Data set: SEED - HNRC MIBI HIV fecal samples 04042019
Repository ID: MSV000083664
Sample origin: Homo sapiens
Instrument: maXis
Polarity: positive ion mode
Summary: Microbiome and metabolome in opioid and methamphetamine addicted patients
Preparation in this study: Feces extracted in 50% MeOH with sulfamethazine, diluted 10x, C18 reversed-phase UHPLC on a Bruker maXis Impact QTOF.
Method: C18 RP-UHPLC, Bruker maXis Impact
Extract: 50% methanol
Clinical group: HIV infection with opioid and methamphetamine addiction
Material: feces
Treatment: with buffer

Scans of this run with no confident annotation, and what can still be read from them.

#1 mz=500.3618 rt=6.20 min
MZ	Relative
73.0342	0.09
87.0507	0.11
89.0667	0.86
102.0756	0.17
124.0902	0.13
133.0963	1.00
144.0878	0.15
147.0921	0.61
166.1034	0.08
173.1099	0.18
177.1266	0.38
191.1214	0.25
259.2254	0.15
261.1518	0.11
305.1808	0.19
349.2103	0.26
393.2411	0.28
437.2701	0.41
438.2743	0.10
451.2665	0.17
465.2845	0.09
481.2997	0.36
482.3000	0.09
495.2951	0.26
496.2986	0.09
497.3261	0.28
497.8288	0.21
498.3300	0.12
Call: Fragments with one fitting formula: 147.0921 C9H11N2+.

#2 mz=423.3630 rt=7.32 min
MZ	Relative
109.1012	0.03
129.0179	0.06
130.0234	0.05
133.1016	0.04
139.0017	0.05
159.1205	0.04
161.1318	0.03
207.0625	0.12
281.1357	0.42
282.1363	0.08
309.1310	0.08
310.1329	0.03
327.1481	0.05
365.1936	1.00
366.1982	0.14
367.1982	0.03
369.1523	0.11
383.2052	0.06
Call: The ion is C30H47O+. This ion alone may not settle the call. Much of the strong signal is not assigned to this ion.

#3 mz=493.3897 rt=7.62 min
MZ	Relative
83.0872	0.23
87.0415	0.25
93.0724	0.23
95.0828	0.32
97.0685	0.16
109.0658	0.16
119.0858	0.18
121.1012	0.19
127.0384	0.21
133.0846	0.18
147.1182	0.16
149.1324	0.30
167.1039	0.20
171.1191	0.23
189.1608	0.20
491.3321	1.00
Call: Fragments with one fitting formula: 149.1324 C11H17+, 121.1012 C9H13+, 119.0858 C9H11+.

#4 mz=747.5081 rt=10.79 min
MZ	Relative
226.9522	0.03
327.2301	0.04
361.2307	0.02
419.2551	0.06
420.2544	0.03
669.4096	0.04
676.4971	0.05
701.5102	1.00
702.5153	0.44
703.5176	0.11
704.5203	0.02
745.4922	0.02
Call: Tentative formulas, best first: C38H78NaO8P2+, score 0.15.
